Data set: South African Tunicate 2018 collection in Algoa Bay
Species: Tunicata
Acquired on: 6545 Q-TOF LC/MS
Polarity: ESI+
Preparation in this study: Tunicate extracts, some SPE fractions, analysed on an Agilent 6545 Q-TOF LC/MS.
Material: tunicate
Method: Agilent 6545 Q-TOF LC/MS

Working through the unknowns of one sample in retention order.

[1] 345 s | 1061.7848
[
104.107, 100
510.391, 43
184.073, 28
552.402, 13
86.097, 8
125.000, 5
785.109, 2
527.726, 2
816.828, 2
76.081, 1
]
Small ions: 104.107 C5H14NO+, 86.097 C5H12N+. No confident formula. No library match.

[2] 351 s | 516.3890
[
89.060, 100
133.086, 75
359.206, 66 (C18H31O7+)
121.065, 61 (C8H9O+)
165.091, 49 (C10H13O2+)
305.247, 39
499.363, 37 (C28H51O7+ (NH3 lost))
261.221, 28 (C18H29O+)
85.101, 28 (C6H13+)
177.112, 21
]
[M+NH4]+ of C28H50O7; a weak lead is CCCCCCCCCCc1ccc(OCCOCCOCCOCCOCCOCCO)cc1 or something close to it.
Ranked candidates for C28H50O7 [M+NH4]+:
- CCCCCCCCCCc1ccc(OCCOCCOCCOCCOCCOCCO)cc1 30%
- CCCCCCCC(C)(C)c1ccc(OCCOCCOCCOCCOCCOCCO)cc1 (in silico) 3%
- other 67%

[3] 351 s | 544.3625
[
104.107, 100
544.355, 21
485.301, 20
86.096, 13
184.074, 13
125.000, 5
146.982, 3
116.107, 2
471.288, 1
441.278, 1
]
Small ions: 104.107 C5H14NO+, 86.096 C5H12N+. No confident formula. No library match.

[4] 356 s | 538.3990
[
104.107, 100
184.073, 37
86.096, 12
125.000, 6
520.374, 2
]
Small ions: 104.107 C5H14NO+, 86.096 C5H12N+. No confident formula. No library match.

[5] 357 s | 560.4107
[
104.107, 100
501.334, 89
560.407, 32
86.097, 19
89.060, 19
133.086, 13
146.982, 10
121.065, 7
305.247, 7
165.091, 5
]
Small ions: 104.107 C5H14NO+, 89.060 C4H9O2+, 86.097 C5H12N+. No confident formula. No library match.

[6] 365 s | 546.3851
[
104.107, 100 (C5H14NO+)
487.316, 89 (C24H49NaO6P+ (C3H9N lost))
546.387, 26 (C27H58NNaO6P+ precursor)
86.097, 21 (C5H12N+)
146.982, 9 (C2H5NaO4P+)
119.086, 9 (C9H11+)
132.102, 4 (C6H14NO2+)
513.778, 1
233.760, 1
144.074, 1
]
[M+Na]+ of C27H58NO6P; a weak lead is Edelfosine, CCCCCCCCCCCCCCCCCCOCC(COP(=O)([O-])OCC[N+](C)(C)C)OC or something close to it.
Ranked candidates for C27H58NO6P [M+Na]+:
- Edelfosine, CCCCCCCCCCCCCCCCCCOCC(COP(=O)([O-])OCC[N+](C)(C)C)OC 63%
- other 37%

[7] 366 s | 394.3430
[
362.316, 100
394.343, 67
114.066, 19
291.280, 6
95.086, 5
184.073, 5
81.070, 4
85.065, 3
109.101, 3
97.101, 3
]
Neutral losses: CH4O to 362.316. Ranked ion formulas (unconfirmed): C23H44N3O2+ (score 0.68, explains 94%). Top candidate: [M+H]+ of C23H43N3O2. Under C23H44N3O2+: fragment formulas: 362.316 C22H40N3O+, 291.280 C19H35N2+, 114.066 C4H8N3O+, 95.086 C7H11+. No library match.

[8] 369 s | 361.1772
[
361.178, 100 (C22H26NaO3+ precursor)
189.127, 74 (C13H17O+)
133.065, 69 (C9H9O+)
211.110, 7 (C13H16NaO+)
244.173, 6
151.972, 5
246.753, 5
]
Tentative composition C22H26NaO3+.
